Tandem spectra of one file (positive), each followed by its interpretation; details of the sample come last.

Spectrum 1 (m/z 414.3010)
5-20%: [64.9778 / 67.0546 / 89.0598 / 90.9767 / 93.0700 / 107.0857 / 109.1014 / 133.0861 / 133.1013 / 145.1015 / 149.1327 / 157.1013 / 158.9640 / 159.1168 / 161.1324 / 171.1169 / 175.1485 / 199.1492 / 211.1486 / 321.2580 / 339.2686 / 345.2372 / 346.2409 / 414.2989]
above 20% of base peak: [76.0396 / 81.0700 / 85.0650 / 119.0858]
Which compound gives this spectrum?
Tentatively Glycohyodeoxycholic acid, CC(CCC(=O)NCC(=O)O)C1CCC2C3CC(O)C4CC(O)CCC4(C)C3CCC12C or a related isomer (C26H43NO5, [M+H-2H2O]+). Likely class: Steroids and steroid derivatives. (p = 0.55). RT 6.4 min.
Chance of each structure: CC(CCC(=O)NCC(=O)O)C1CCC2C3CC=C4CC(O)CCC4(C)C3CCC12C as [M+H-H2O]+, p=20%; Glycohyodeoxycholic acid, CC(CCC(=O)NCC(=O)O)C1CCC2C3CC(O)C4CC(O)CCC4(C)C3CCC12C as [M+H-2H2O]+, p=11%; Glycoursodeoxycholic acid, CC(CCC(=O)NCC(=O)O)C1CCC2C3C(O)CC4CC(O)CCC4(C)C3CCC12C as [M+H-2H2O]+, p=9%; CC(CCC(=O)NCC(=O)O)C1CCC2C3C=CC4=CCCCC4(C)C3CCC12C as [M+H]+ (in silico), p=3%; other, p=57%
Fragment ions: 67.0546 C5H7+; 76.0396 C2H6NO2+; 81.0700 C6H9+; 85.0650 C5H9O+; 93.0700 C7H9+; 107.0857 C8H11+; 109.1014 C8H13+; 119.0858 C9H11+; 133.1013 C10H13+; 145.1015 C11H13+; 149.1327 C11H17+; 157.1013 C12H13+; 159.1168 C12H15+; 161.1324 C12H17+; 171.1169 C13H15+; 175.1485 C13H19+; 199.1492 C15H19+; 211.1486 C16H19+; 321.2580 C24H33+ loss of C2H7NO3; 339.2686 C24H35O+ loss of C2H5NO2; 414.2989 C26H40NO3+ (precursor)

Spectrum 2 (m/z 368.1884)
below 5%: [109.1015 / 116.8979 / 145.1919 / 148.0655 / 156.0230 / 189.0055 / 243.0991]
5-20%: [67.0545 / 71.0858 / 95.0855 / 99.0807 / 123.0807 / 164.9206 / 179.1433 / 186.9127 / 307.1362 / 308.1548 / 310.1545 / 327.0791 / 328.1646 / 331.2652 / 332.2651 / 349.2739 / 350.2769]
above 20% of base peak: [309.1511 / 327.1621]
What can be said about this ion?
Low-mass fragments fit 123.0807 C8H11O+, 99.0807 C6H11O+, 95.0855 C7H11+, 71.0858 C5H11+, 67.0545 C5H7+. No confident formula. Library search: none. RT 5.4 min.

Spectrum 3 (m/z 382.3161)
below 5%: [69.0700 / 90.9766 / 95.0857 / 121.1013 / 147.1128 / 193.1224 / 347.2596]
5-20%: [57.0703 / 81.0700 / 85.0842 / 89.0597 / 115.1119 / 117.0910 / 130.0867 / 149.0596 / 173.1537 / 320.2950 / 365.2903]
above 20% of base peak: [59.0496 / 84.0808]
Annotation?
Ion formula probably C19H44NO6+. (p = 0.57). RT 4.8 min.
Fragment ions: 57.0703 C4H9+; 59.0496 C3H7O+; 69.0700 C5H9+; 81.0700 C6H9+; 84.0808 C5H10N+; 89.0597 C4H9O2+; 95.0857 C7H11+; 115.1119 C7H15O+; 117.0910 C6H13O2+; 121.1013 C9H13+; 130.0867 C6H12NO2+; 173.1537 C10H21O2+; 193.1224 C12H17O2+ loss of C7H27NO4; 365.2903 C19H41O6+ loss of NH3

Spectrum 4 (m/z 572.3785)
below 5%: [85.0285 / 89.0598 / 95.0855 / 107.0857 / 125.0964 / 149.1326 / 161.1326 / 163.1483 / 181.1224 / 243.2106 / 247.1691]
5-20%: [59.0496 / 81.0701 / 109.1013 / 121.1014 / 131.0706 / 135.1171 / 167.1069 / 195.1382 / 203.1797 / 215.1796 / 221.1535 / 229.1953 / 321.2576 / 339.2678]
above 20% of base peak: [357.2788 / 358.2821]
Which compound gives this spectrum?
The ion is C30H54NO9+. Much of the strong signal is not assigned to this ion. RT 4.2 min.

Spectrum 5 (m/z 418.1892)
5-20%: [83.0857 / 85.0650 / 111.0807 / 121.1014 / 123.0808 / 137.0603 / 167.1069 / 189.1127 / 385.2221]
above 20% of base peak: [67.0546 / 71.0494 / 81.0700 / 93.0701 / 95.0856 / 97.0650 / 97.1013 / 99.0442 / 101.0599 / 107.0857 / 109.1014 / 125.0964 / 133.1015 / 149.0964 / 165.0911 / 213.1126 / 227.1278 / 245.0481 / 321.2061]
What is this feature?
Ion C19H32NO7S+, likely [M+NH4]+ of C19H28O7S; structure open. Likely class: Benzopyrans. This scan alone may not settle the call. (p = 0.92). RT 4.0 min.
Chance of each structure for C19H28O7S [M+NH4]+: Cc1c(C)c2c(c(C)c1OS(=O)(=O)O)CCC(C)(CCCC(C)C(=O)O)O2 (in silico), p=19%; other, p=81%
Fragment ions: 67.0546 C5H7+; 71.0494 C4H7O+; 81.0700 C6H9+; 83.0857 C6H11+; 85.0650 C5H9O+; 93.0701 C7H9+; 95.0856 C7H11+; 97.0650 C6H9O+; 97.1013 C7H13+; 99.0442 C5H7O2+; 101.0599 C5H9O2+; 107.0857 C8H11+; 109.1014 C8H13+; 111.0807 C7H11O+; 121.1014 C9H13+; 123.0808 C8H11O+; 125.0964 C8H13O+; 133.1015 C10H13+; 137.0603 C8H9O2+; 149.0964 C10H13O+; 165.0911 C10H13O2+; 167.1069 C10H15O2+; 189.1127 C9H17O4+; 213.1126 C11H17O4+; 227.1278 C12H19O4+ loss of C7H13NO3S; 245.0481 C10H13O5S+ loss of C9H19NO2; 321.2061 C19H29O4+ loss of H3NO3S

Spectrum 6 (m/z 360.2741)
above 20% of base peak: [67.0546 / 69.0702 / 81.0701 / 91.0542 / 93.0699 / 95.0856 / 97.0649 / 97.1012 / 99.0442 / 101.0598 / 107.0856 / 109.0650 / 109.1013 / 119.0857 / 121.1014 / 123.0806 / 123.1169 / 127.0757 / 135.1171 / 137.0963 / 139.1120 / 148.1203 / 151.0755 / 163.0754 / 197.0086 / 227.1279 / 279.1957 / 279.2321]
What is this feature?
Ion formula probably C19H38NO5+. Another ion of the same compound would help confirm this. (p = 0.78). RT 4.6 min.
Fragment ions: 67.0546 C5H7+; 69.0702 C5H9+; 81.0701 C6H9+; 91.0542 C7H7+; 93.0699 C7H9+; 95.0856 C7H11+; 97.0649 C6H9O+; 97.1012 C7H13+; 99.0442 C5H7O2+; 101.0598 C5H9O2+; 107.0856 C8H11+; 109.0650 C7H9O+; 109.1013 C8H13+; 119.0857 C9H11+; 121.1014 C9H13+; 123.0806 C8H11O+; 123.1169 C9H15+; 127.0757 C7H11O2+; 135.1171 C10H15+; 137.0963 C9H13O+; 139.1120 C9H15O+; 151.0755 C9H11O2+; 163.0754 C10H11O2+ loss of C9H27NO3; 279.1957 C17H27O3+ loss of C2H11NO2; 279.2321 C18H31O2+ loss of CH7NO3

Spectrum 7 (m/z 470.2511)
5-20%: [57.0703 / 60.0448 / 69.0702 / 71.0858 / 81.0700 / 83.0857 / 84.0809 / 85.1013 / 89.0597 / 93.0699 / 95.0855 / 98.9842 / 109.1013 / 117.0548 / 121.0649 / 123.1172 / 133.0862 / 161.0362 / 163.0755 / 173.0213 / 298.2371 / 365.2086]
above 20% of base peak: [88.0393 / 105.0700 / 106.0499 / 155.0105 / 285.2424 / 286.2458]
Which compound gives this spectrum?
Tentatively the lipid LPS 14:0 (C20H40NO9P, [M+H]+). (p = 0.56). RT 4.7 min.
Fragment ions: 57.0703 C4H9+; 60.0448 C2H6NO+; 69.0702 C5H9+; 71.0858 C5H11+; 81.0700 C6H9+; 83.0857 C6H11+; 84.0809 C5H10N+; 85.1013 C6H13+; 88.0393 C3H6NO2+; 89.0597 C4H9O2+; 93.0699 C7H9+; 95.0855 C7H11+; 98.9842 H4O4P+; 105.0700 C8H9+; 106.0499 C3H8NO3+; 109.1013 C8H13+; 117.0548 C5H9O3+; 121.0649 C8H9O+; 123.1172 C9H15+; 133.0862 C6H13O3+; 155.0105 C3H8O5P+; 161.0362 C6H10O3P+; 163.0755 C10H11O2+; 173.0213 C3H10O6P+; 285.2424 C17H33O3+ loss of C3H8NO6P; 298.2371 C17H32NO3+ loss of C3H9O6P; 365.2086 C17H34O6P+ loss of C3H7NO3

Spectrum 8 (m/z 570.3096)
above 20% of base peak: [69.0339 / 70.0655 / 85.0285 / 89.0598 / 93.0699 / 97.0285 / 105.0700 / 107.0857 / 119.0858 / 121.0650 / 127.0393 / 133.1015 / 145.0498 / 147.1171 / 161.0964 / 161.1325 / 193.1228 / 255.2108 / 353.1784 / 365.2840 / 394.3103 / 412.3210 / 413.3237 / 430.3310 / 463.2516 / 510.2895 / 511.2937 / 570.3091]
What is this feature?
Ion C29H48NO8S+, likely [M+H]+ of C29H47NO8S; structure open. Likely class: Steroids and steroid derivatives. (p = 0.89). RT 3.5 min.
Fragment ions: 69.0339 C4H5O+; 70.0655 C4H8N+; 85.0285 C4H5O2+; 93.0699 C7H9+; 97.0285 C5H5O2+; 105.0700 C8H9+; 107.0857 C8H11+; 119.0858 C9H11+; 121.0650 C8H9O+; 127.0393 C6H7O3+; 133.1015 C10H13+; 145.0498 C6H9O4+; 147.1171 C11H15+; 161.0964 C11H13O+; 161.1325 C12H17+; 193.1228 C12H17O2+; 255.2108 C19H27+; 353.1784 C19H29O4S+; 365.2840 C26H37O+; 394.3103 C27H40NO+ loss of C2H8O7S; 412.3210 C27H42NO2+ loss of C2H6O6S; 430.3310 C27H44NO3+ loss of C2H4O5S; 463.2516 C26H39O5S+ loss of C3H9NO3; 510.2895 C27H44NO6S+ loss of C2H4O2; 570.3091 C29H48NO8S+ (precursor)

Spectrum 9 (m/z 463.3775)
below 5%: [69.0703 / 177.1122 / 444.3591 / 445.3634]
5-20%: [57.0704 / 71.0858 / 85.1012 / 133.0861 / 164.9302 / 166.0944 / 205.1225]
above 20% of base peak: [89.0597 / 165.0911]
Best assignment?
Ion C29H51O4+, likely [M+H]+ of C29H50O4; structure open. Likely class: Prenol lipids. (p = 0.89). RT 6.1 min.
Chance of each structure for C29H50O4 [M+H]+: Cc1c(C)c2c(c(C)c1O)CCC(C)(CCCC(C)CCCC(C)(O)CCCC(C)(C)O)O2, p=30%; Cc1c(C)c2c(c(C)c1O)CCC(C)(CCCC(C)CC(O)CC(C)CCCC(C)(C)O)O2, p=7%; CC1=C(C)C(=O)C(CCC(C)(O)CCCC(C)CCCC(C)CCCC(C)CO)=C(C)C1=O, p=6%; Cc1c(C)c2c(c(C)c1O)CC(OO)C(C)(CCCC(C)CCCC(C)CCCC(C)C)O2, p=6%; other, p=51%
Fragment ions: 57.0704 C4H9+; 69.0703 C5H9+; 71.0858 C5H11+; 85.1012 C6H13+; 165.0911 C10H13O2+; 205.1225 C13H17O2+

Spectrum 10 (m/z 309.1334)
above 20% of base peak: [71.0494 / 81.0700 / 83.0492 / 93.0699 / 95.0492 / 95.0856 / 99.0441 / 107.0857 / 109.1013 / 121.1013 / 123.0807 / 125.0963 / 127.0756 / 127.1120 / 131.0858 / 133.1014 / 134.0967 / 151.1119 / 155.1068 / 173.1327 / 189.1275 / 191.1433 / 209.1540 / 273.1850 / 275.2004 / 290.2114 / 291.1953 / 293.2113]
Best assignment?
Ion formula probably C16H21O6+. (p = 0.90). RT 4.0 min.
Fragment ions: 71.0494 C4H7O+; 81.0700 C6H9+; 83.0492 C5H7O+; 93.0699 C7H9+; 95.0492 C6H7O+; 95.0856 C7H11+; 99.0441 C5H7O2+; 107.0857 C8H11+; 109.1013 C8H13+; 121.1013 C9H13+ loss of C7H8O6; 123.0807 C8H11O+ loss of C8H10O5; 125.0963 C8H13O+ loss of C8H8O5; 127.0756 C7H11O2+ loss of C9H10O4; 127.1120 C8H15O+ loss of C8H6O5; 131.0858 C10H11+ loss of C6H10O6; 133.1014 C10H13+ loss of C6H8O6; 151.1119 C10H15O+ loss of C6H6O5; 155.1068 C9H15O2+ loss of C7H6O4; 173.1327 C13H17+ loss of C3H4O6; 189.1275 C13H17O+ loss of C3H4O5; 191.1433 C13H19O+ loss of C3H2O5; 209.1540 C13H21O2+ loss of C3O4

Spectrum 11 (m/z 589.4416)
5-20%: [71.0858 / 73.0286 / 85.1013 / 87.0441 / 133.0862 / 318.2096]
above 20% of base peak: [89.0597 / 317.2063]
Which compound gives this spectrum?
Low-mass fragments fit 133.0862 C6H13O3+, 89.0597 C4H9O2+, 87.0441 C4H7O2+, 85.1013 C6H13+, 73.0286 C3H5O2+, 71.0858 C5H11+. No confident formula. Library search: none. RT 5.4 min.

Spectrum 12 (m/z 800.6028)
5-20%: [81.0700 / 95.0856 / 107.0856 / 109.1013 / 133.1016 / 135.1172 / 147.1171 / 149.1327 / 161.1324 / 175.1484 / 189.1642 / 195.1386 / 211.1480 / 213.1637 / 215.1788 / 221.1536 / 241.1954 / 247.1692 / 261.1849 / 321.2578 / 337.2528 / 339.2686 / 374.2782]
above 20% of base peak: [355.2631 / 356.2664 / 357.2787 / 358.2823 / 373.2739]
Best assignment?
Tentatively CC(CCC(=O)O)C1CCC2C3C(O)CC4CC(OC(=O)CCC(C)C5CCC6C7C(O)CC8CC(O)CCC8(C)C7CC(O)C56C)CCC4(C)C3CCC12C or a related isomer (C48H78O8, [M+NH4]+). Likely class: Steroids and steroid derivatives. (p = 0.51). RT 6.2 min.
Chance of each structure for C48H78O8 [M+NH4]+: CC(CCC(=O)O)C1CCC2C3C(O)CC4CC(OC(=O)CCC(C)C5CCC6C7C(O)CC8CC(O)CCC8(C)C7CC(O)C56C)CCC4(C)C3CCC12C, p=20%; CC(CCC(=O)OC1CCC2(C)C(C1)CC(O)C1C2CC(O)C2(C)C(C(C)CCC(=O)O)CCC12)C1CCC2C3C(O)CC4CC(O)CCC4(C)C3CCC12C, p=11%; CC(CCC(=O)OC1CCC2(C)C(C1)CC(O)C1C2CC(O)C2(C)C(C(C)CCC(=O)O)CCC12)C1CCC2C3CCC4CC(O)CCC4(C)C3CC(O)C12C, p=5%; other, p=64%
Fragment ions: 81.0700 C6H9+; 95.0856 C7H11+; 107.0856 C8H11+; 109.1013 C8H13+; 133.1016 C10H13+; 135.1172 C10H15+; 147.1171 C11H15+; 149.1327 C11H17+; 161.1324 C12H17+; 175.1484 C13H19+; 189.1642 C14H21+; 195.1386 C12H19O2+; 211.1480 C16H19+; 213.1637 C16H21+; 215.1788 C16H23+; 221.1536 C14H21O2+; 241.1954 C18H25+; 247.1692 C16H23O2+; 261.1849 C17H25O2+; 321.2578 C24H33+; 337.2528 C24H33O+; 339.2686 C24H35O+; 355.2631 C24H35O2+; 357.2787 C24H37O2+; 373.2739 C24H37O3+

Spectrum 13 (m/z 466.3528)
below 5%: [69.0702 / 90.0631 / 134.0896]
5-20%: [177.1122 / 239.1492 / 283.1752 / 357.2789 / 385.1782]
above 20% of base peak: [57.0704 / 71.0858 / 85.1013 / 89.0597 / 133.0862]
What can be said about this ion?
Ion formula probably C27H48NO5+. (p = 0.79). RT 6.0 min.
Fragment ions: 57.0704 C4H9+; 69.0702 C5H9+; 71.0858 C5H11+; 85.1013 C6H13+; 357.2789 C24H37O2+ loss of C3H11NO3

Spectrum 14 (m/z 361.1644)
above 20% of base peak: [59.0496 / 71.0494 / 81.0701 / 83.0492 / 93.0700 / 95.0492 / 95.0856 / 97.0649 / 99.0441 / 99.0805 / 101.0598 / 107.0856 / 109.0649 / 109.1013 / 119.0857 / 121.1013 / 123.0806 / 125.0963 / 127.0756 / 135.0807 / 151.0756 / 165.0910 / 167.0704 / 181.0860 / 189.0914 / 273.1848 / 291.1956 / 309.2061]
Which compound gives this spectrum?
The ion is C20H25O6+. This scan alone may not settle the call. (p = 0.98). RT 3.3 min.
Fragment ions: 59.0496 C3H7O+; 71.0494 C4H7O+; 81.0701 C6H9+; 83.0492 C5H7O+; 93.0700 C7H9+; 95.0492 C6H7O+; 95.0856 C7H11+; 97.0649 C6H9O+; 99.0441 C5H7O2+; 99.0805 C6H11O+; 101.0598 C5H9O2+; 107.0856 C8H11+; 109.0649 C7H9O+; 109.1013 C8H13+; 119.0857 C9H11+; 121.1013 C9H13+; 123.0806 C8H11O+; 125.0963 C8H13O+; 127.0756 C7H11O2+; 135.0807 C9H11O+; 151.0756 C9H11O2+; 165.0910 C10H13O2+ loss of C10H12O4; 167.0704 C9H11O3+ loss of C11H14O3; 181.0860 C10H13O3+ loss of C10H12O3; 189.0914 C12H13O2+ loss of C8H12O4; 273.1848 C18H25O2+ loss of C2O4

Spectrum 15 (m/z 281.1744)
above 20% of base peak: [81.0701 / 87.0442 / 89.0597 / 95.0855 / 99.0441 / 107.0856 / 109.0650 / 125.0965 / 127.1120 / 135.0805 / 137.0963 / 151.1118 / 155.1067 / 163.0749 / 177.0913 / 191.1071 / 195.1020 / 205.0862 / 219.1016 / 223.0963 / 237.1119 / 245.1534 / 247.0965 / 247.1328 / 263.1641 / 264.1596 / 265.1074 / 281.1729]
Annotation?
Losses from the precursor: H2O to 263.1641, 2 H2O to 245.1534. Low-mass fragments fit 155.1067 C9H15O2+, 151.1118 C10H15O+, 137.0963 C9H13O+, 135.0805 C9H11O+, 127.1120 C8H15O+, 125.0965 C8H13O+, 109.0650 C7H9O+, 107.0856 C8H11+, 99.0441 C5H7O2+, 95.0855 C7H11+, 89.0597 C4H9O2+, 87.0442 C4H7O2+, 81.0701 C6H9+. No confident formula. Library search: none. RT 3.6 min.

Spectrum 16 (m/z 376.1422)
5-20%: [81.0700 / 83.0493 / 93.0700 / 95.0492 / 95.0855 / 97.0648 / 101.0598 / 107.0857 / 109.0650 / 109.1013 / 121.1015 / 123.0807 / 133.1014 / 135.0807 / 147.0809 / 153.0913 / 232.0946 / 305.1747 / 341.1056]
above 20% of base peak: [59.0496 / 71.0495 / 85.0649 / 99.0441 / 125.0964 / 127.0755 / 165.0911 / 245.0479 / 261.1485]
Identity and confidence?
Ion C16H26NO7S+, likely [M+NH4]+ of C16H22O7S; structure open. This scan alone may not settle the call. (p = 0.92). RT 3.4 min.
Chance of each structure for C16H22O7S [M+NH4]+: Cc1c(C)c2c(c(C)c1OS(=O)(=O)O)CCC(C)(CCC(=O)O)O2, p=48%; Cc1c(C)c(OS(=O)(=O)O)c(C)c(CCC2(C)CCC(=O)O2)c1O, p=12%; other, p=40%
Fragment ions: 59.0496 C3H7O+; 71.0495 C4H7O+; 81.0700 C6H9+; 83.0493 C5H7O+; 85.0649 C5H9O+; 93.0700 C7H9+; 95.0492 C6H7O+; 95.0855 C7H11+; 97.0648 C6H9O+; 99.0441 C5H7O2+; 101.0598 C5H9O2+; 107.0857 C8H11+; 109.0650 C7H9O+; 109.1013 C8H13+; 121.1015 C9H13+; 123.0807 C8H11O+; 125.0964 C8H13O+; 127.0755 C7H11O2+; 133.1014 C10H13+; 135.0807 C9H11O+; 147.0809 C10H11O+; 153.0913 C9H13O2+; 165.0911 C10H13O2+; 245.0479 C10H13O5S+ loss of C6H13NO2; 341.1056 C16H21O6S+ loss of H2O + NH3

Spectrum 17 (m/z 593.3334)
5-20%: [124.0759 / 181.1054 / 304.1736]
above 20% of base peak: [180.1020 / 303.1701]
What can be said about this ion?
[M+H]+ of C33H44N4O6; best candidate, uncertain: Urobilinogen, CCC1=C(C)C(Cc2[nH]c(Cc3[nH]c(CC4NC(=O)C(C)=C4CC)c(C)c3CCC(=O)O)c(CCC(=O)O)c2C)NC1=O. Likely class: Tetrapyrroles and derivatives. (p = 0.65). RT 4.5 min.
Chance of each structure for C33H44N4O6 [M+H]+: Urobilinogen, CCC1=C(C)C(Cc2[nH]c(Cc3[nH]c(CC4NC(=O)C(C)=C4CC)c(C)c3CCC(=O)O)c(CCC(=O)O)c2C)NC1=O, p=65%; CCC1=C(C)C(Cc2[nH]c(Cc3[nH]c(CC4NC(=O)C(CC)=C4C)c(C)c3CCC(=O)O)c(CCC(=O)O)c2C)NC1=O, p=6%; other, p=29%
Fragment ions: 124.0759 C7H10NO+; 180.1020 C10H14NO2+; 303.1701 C17H23N2O3+

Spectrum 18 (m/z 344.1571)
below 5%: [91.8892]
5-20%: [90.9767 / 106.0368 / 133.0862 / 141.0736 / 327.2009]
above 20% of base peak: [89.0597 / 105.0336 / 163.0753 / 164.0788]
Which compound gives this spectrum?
[M+H]+ of C20H22O5; best candidate, uncertain: Di(propylene glycol) dibenzoate, CC(COCC(C)OC(=O)c1ccccc1)OC(=O)c1ccccc1. Likely class: Benzene and substituted derivatives. What was isolated is the M+1 isotope of that ion. (p = 0.56). RT 5.5 min.

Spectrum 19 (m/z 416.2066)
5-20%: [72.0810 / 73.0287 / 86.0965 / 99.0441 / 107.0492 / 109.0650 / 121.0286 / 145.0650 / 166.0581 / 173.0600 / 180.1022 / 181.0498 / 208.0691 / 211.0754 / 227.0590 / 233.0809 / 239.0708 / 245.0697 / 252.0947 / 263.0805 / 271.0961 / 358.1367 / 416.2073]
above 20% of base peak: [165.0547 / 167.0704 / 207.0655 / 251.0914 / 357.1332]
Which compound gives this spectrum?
Losses from the precursor: C3H9N to 357.1332. Tentative formulas, best first: C23H30NO6+, score 0.65. Under C23H30NO6+: peaks explained: 357.1332 C20H21O6+, 271.0961 C16H15O4+, 251.0914 C13H15O5+, 239.0708 C15H11O3+, 233.0809 C13H13O4+, 211.0754 C14H11O2+, 207.0655 C11H11O4+, 181.0498 C9H9O4+, 180.1022 C10H14NO2+, 173.0600 C11H9O2+, 167.0704 C9H11O3+, 165.0547 C9H9O3+, 145.0650 C10H9O+, 121.0286 C7H5O2+, 109.0650 C7H9O+, 107.0492 C7H7O+, 99.0441 C5H7O2+, 86.0965 C5H12N+, 73.0287 C3H5O2+, 72.0810 C4H10N+. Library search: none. RT 3.1 min.

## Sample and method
Species: Homo sapiens
Instrument: Q Exactive
Study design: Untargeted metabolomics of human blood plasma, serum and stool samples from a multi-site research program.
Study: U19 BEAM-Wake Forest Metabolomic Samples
Keywords: Serum, Plasma, Fecal
